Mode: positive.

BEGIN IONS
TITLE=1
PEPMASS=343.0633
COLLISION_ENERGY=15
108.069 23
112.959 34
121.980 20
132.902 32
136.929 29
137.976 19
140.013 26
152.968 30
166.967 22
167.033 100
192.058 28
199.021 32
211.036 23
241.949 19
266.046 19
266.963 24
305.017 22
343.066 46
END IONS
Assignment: Mass differences fit C6H8O6 to 167.033. No confident formula. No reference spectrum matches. Observed at 1.4 min.

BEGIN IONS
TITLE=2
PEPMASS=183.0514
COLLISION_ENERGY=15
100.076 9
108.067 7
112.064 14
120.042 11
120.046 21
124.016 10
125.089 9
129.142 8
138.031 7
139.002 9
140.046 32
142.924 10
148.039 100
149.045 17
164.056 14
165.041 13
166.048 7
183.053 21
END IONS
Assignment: Likely formula C6H6N4O3 ([M+H]+, ion C6H7N4O3+). Observed at 1.4 min.
Structure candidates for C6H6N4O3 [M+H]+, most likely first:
- 0.07 9-Methyluric acid, Cn1c(=O)[nH]c2c(=O)[nH]c(=O)[nH]c21
- 0.03 7-Methyluric acid, Cn1c(=O)[nH]c2[nH]c(=O)[nH]c(=O)c21
- 0.90 other
Fragment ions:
- 183.053 C6H7N4O3+ (precursor)
- 165.041 C6H5N4O2+ (H2O lost)
- 140.046 C5H6N3O2+ (HNCO lost)
- 138.031 C5H4N3O2+ (CH3NO lost)

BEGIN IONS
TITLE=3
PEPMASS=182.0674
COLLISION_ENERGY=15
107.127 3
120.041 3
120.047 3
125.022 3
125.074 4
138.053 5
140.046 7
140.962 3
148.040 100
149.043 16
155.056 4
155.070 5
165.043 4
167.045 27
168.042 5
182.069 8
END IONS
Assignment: Likely formula C6H7N5O2 ([M+H]+, ion C6H8N5O2+). A better scan would help confirm this. Observed at 1.5 min.
Fragment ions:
- 182.069 C6H8N5O2+ (precursor)
- 140.046 C5H6N3O2+ (CH2N2 lost)

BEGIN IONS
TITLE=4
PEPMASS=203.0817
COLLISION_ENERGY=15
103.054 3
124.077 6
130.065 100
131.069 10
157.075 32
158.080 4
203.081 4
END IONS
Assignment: Likely formula C11H10N2O2 ([M+H]+, ion C11H11N2O2+). A better scan would help confirm this. Observed at 1.5 min.
Fragment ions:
- 203.081 C11H11N2O2+ (precursor)
- 130.065 C9H8N+ (C2H3NO2 lost)

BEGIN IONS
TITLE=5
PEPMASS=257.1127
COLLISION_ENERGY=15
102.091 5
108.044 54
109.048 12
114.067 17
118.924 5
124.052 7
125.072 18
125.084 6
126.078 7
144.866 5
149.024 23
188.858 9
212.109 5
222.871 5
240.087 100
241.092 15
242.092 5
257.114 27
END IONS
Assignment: Ion formula probably C11H17N2O5+. A better scan would help confirm this. Observed at 1.5 min.
Structure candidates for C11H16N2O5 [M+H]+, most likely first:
- 0.28 1-(beta-Ribofuranosyl)-1,4-dihydronicotinamide, NC(=O)C1=CN(C2OC(CO)C(O)C2O)C=CC1
- 0.06 NC(=O)C1=CN(C2OC(CO)C(O)C2O)CC=C1
- 0.03 NC(=O)C1=CC=CN(C2OC(CO)C(O)C2O)C1
- 0.63 other
Fragment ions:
- 257.114 C11H17N2O5+ (precursor)
- 240.087 C11H14NO5+ (NH3 lost)
- 149.024 C8H5O3+
- 125.072 C6H9N2O+
- 108.044 C6H6NO+
- 102.091 C5H12NO+

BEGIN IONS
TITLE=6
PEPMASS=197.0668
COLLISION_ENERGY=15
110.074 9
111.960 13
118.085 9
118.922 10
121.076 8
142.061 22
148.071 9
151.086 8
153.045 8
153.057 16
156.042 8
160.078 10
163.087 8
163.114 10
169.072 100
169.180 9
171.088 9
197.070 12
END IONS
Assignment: Tentatively 1,3-dimethyluric acid, Cn1c(=O)c2[nH]c(=O)[nH]c2n(C)c1=O (C7H8N4O3, [M+H]+). Observed at 1.5 min.
Structure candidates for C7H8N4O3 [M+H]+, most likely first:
- 0.57 1,3-dimethyluric acid, Cn1c(=O)c2[nH]c(=O)[nH]c2n(C)c1=O
- 0.43 other
Fragment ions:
- 169.072 C6H9N4O2+ (CO lost)
- 142.061 C5H8N3O2+ (C2HNO lost)

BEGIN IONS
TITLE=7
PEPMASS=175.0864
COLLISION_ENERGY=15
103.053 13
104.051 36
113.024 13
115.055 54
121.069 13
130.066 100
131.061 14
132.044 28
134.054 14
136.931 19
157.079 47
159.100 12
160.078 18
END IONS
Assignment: Likely formula C10H10N2O ([M+H]+, ion C10H11N2O+). Observed at 1.5 min.
Structure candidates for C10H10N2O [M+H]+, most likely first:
- 0.06 4-amino-2-methylquinolin-3-ol, Cc1nc2ccccc2c(N)c1O
- 0.05 1,3-dihydro-5-methyl-2h-1,4-benzodiazepen-2-one, CC1=NCC(O)=Nc2ccccc21
- 0.05 Cc1cc(=O)[nH]c2cc(N)ccc12
- 0.03 Cc1ccc2ccc(O)c(N)c2n1 (in silico)
- 0.81 other
Fragment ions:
- 132.044 C8H6NO+ (C2H5N lost)
- 131.061 C8H7N2+ (C2H4O lost)
- 130.066 C9H8N+ (CH3NO lost)
- 115.055 C9H7+ (CH4N2O lost)
- 104.051 C7H6N+ (C3H5NO lost)
- 103.053 C8H7+ (C2H4N2O lost)

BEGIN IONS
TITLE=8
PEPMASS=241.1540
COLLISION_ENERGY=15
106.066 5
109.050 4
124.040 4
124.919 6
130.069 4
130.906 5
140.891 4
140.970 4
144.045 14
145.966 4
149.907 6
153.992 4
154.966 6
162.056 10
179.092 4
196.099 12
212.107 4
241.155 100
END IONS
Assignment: Ion formula probably C12H21N2O3+. A better scan would help confirm this. Observed at 1.6 min.

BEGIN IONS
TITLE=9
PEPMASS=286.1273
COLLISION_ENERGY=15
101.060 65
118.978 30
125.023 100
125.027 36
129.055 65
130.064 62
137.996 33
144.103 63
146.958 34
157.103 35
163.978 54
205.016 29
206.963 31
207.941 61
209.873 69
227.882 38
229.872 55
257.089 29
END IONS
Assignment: Ion formula probably C13H20NO6+. A better scan would help confirm this. Much of the strong signal is not assigned to this ion. Observed at 1.6 min.

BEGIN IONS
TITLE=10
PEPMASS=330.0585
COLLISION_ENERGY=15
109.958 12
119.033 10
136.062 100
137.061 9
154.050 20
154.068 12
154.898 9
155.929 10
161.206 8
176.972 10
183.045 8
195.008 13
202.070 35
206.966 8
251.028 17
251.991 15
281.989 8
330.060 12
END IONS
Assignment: Ion formula probably C10H13N5O6P+. Observed at 1.6 min.

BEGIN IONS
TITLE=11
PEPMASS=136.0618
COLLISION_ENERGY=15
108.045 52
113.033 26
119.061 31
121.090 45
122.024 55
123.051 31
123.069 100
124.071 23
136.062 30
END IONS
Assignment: Ion formula probably C5H6N5+. Much of the strong signal is not assigned to this ion. Observed at 1.6 min.

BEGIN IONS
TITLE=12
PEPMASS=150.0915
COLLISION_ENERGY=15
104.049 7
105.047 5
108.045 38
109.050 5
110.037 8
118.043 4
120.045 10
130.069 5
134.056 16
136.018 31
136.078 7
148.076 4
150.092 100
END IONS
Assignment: Ion formula probably C9H12NO+. Observed at 1.7 min.

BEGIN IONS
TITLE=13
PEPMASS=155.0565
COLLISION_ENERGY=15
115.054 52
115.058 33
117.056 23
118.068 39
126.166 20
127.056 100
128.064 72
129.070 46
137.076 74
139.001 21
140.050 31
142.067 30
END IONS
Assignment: Ion formula probably C5H7N4O2+. May be an in-source fragment. Much of the strong signal is not assigned to this ion. Observed at 1.7 min.

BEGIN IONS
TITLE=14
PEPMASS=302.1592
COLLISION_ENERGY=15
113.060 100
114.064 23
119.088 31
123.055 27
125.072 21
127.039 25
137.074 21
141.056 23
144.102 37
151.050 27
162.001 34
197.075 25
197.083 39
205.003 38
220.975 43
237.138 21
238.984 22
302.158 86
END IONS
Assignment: Ion formula probably C14H24NO6+. A better scan would help confirm this. Much of the strong signal is not assigned to this ion. Observed at 1.7 min.

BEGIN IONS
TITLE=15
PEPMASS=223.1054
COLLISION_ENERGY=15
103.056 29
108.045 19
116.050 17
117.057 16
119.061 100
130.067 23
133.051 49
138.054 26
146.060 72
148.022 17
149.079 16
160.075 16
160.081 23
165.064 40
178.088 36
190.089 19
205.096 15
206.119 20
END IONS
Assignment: Mass differences fit H2O to 205.096. Tentative formulas, best first: C9H16N2NaO3+ (56% of fragment height). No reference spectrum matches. Observed at 1.8 min.

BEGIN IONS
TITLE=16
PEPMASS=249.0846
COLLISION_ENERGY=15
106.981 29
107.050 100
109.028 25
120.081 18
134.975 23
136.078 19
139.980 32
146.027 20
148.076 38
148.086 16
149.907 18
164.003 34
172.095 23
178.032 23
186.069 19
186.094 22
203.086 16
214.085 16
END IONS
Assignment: Ion formula probably C10H14N2NaO4+. A better scan would help confirm this. Much of the strong signal is not assigned to this ion. Observed at 1.8 min.

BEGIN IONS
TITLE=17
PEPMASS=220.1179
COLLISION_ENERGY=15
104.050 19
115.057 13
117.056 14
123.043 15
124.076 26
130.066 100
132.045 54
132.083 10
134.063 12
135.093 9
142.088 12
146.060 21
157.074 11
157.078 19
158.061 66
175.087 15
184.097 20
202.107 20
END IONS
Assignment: [M+H]+ of C9H17NO5, probably pantothenic acid, CC(C)(CO)C(O)C(=O)NCCC(=O)O. A better scan would help confirm this. Observed at 1.8 min.
Structure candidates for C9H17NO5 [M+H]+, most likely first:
- 0.75 pantothenic acid, CC(C)(CO)C(O)C(=O)NCCC(=O)O
- 0.03 3-[(2,4-dihydroxy-4-methylpentanoyl)amino]propanoic acid, CC(C)(O)CC(O)C(=O)NCCC(=O)O
- 0.22 other
Fragment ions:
- 202.107 C9H16NO4+ (H2O lost)
- 184.097 C9H14NO3+ (2 H2O lost)
- 142.088 C7H12NO2+ (C2H6O3 lost)
- 132.045 C8H6NO+ (CH12O4 lost)
- 130.066 C9H8N+ (H10O5 lost)
- 124.076 C7H10NO+ (C2H8O4 lost)
- 123.043 C7H7O2+ (C2H11NO3 lost)
- 117.056 C5H9O3+
- 104.050 C7H6N+

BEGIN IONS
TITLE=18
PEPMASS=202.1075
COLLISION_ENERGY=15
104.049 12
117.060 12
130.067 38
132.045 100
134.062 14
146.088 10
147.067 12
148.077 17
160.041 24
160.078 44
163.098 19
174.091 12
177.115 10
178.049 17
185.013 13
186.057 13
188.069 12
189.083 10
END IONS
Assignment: Ion formula C9H16NO4+; adduct and structure open. Another ion of the same compound would help confirm this. Much of the strong signal is not assigned to this ion. Observed at 1.8 min.

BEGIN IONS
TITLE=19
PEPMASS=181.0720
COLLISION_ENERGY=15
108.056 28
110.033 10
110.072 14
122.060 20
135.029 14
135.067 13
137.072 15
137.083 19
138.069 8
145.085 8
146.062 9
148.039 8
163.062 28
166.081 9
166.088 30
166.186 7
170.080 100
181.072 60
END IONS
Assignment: Ion formula C7H9N4O2+; adduct and structure open. A better scan would help confirm this. Observed at 1.8 min.

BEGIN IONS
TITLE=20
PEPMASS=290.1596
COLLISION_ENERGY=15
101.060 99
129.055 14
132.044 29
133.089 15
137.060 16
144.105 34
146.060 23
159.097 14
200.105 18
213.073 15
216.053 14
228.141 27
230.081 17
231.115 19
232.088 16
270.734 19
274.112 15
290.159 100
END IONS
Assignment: Ion formula probably C13H24NO6+. A better scan would help confirm this. Observed at 1.9 min.

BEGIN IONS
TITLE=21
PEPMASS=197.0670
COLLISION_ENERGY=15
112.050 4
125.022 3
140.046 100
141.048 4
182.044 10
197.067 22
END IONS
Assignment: Tentatively 1,7-dimethyluric acid, Cn1c(=O)[nH]c2[nH]c(=O)n(C)c2c1=O (C7H8N4O3, [M+H]+). Observed at 1.9 min.
Structure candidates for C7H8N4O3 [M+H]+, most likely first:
- 0.58 1,7-dimethyluric acid, Cn1c(=O)[nH]c2[nH]c(=O)n(C)c2c1=O
- 0.03 6,8-dihydroxy-3,7-dimethylpurin-2-one, Cn1c(=O)[nH]c(=O)c2c1[nH]c(=O)n2C
- 0.39 other
Fragment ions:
- 197.067 C7H9N4O3+ (precursor)
- 140.046 C5H6N3O2+ (C2H3NO lost)
- 112.050 C4H6N3O+ (C3H3NO2 lost)

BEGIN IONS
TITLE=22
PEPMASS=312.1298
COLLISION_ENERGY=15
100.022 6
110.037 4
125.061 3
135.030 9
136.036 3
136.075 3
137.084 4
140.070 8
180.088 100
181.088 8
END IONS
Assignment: [M+H]+ of C12H17N5O5, probably N2,N2-Dimethylguanosine, CN(C)c1nc2c(ncn2C2OC(CO)C(O)C2O)c(=O)[nH]1. Observed at 1.9 min.
Structure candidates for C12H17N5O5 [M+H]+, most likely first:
- 0.83 N2,N2-Dimethylguanosine, CN(C)c1nc2c(ncn2C2OC(CO)C(O)C2O)c(=O)[nH]1
- 0.17 other
Fragment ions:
- 180.088 C7H10N5O+ (*n1cnc2c(=O)[nH]c(N(C)C)nc21)
- 140.070 C7H10NO2+

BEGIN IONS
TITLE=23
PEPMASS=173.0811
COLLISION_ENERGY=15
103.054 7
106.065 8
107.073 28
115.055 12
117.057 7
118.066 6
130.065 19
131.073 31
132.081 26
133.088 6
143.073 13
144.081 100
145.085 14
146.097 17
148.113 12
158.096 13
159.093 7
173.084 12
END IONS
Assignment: Ion formula probably C8H13O4+. May be an in-source fragment. Much of the strong signal is not assigned to this ion. Observed at 1.9 min.

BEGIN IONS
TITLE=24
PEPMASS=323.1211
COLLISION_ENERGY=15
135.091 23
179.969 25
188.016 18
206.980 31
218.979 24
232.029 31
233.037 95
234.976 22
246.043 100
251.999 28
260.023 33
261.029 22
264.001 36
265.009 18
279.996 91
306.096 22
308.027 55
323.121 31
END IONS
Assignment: Ion formula probably C13H20N2NaO6+. This spectrum alone may not be enough to confirm it. Much of the strong signal is not assigned to this ion. Observed at 1.9 min.

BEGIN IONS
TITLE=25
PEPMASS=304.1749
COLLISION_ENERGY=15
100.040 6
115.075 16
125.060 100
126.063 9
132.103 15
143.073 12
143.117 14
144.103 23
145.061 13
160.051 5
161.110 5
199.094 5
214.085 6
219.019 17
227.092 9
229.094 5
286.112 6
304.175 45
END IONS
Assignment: Tentatively the lipid CAR 7:1;O2 (C14H25NO6, [M+H]+). Observed at 2.0 min.
Fragment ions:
- 304.175 C14H26NO6+ (precursor)
- 227.092 C11H15O5+ (C3H11NO lost)
- 144.103 C7H14NO2+
- 132.103 C6H14NO2+
- 125.060 C7H9O2+
- 115.075 C6H11O2+
- 100.040 C4H6NO2+

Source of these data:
Mass spectrometer: Waters SYNAPT G2-S
